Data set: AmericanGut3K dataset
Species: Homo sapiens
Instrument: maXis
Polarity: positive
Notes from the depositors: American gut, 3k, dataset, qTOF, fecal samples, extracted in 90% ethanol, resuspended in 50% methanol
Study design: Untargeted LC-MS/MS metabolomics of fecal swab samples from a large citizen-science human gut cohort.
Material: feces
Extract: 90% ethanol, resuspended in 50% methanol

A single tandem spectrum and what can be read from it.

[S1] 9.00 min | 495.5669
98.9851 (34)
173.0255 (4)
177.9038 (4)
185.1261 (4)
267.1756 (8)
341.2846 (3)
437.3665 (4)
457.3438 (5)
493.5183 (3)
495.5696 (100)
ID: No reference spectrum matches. No confident formula.
